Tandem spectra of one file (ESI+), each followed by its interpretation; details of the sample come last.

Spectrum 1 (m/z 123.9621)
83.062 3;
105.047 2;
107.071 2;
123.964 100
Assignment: Reads as inorganic or metal-containing ion. A better scan would help confirm this. Estimated probability 0.56. Retention time: 10.2 min.

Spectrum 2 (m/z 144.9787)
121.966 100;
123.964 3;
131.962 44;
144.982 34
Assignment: Reads as inorganic or metal-containing ion. Estimated probability 0.80. Retention time: 10.2 min.

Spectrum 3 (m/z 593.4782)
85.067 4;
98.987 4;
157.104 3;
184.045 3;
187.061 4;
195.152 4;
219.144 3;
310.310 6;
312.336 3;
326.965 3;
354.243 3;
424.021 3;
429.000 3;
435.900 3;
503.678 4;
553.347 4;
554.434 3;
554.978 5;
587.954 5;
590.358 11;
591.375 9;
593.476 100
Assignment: Best ion formula, uncertain: C36H65O6+. A better scan would help confirm this. Retention time: 10.3 min.

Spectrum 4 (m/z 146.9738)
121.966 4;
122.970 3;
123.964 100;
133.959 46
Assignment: Reads as inorganic or metal-containing ion. Estimated probability 0.80. Retention time: 10.3 min.

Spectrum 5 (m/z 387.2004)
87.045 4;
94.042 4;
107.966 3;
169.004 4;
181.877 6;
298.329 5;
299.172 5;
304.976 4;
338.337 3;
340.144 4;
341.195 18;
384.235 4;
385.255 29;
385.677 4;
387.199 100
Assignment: Neutral losses: CH2O2 to 341.195. Fragments with one fitting formula: 87.045 C4H7O2+. Retention time: 10.3 min.

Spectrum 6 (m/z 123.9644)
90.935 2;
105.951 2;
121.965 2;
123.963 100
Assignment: Reads as inorganic or metal-containing ion. A better scan would help confirm this. Estimated probability 0.70. Retention time: 10.3 min.

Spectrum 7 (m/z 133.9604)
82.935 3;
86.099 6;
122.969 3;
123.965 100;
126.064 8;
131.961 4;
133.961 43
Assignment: Reads as inorganic or metal-containing ion. A better scan would help confirm this. Estimated probability 0.62. Retention time: 10.4 min.

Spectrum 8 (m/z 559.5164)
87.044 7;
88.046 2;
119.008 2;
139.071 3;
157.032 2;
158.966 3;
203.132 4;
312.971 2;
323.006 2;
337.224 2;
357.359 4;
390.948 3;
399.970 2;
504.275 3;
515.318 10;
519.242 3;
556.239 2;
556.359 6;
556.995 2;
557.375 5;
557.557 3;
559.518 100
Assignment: Best ion formula, uncertain: C34H68N2NaO2+. This ion alone may not settle the call. Retention time: 10.4 min.

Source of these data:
Organism or sample type: Homo sapiens
Instrument: maXis
Study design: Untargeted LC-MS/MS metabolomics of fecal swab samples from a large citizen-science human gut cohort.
Material: feces
Extract: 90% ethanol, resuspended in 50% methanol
Clinical group: healthy
Dataset: AmericanGut3K dataset
Accession: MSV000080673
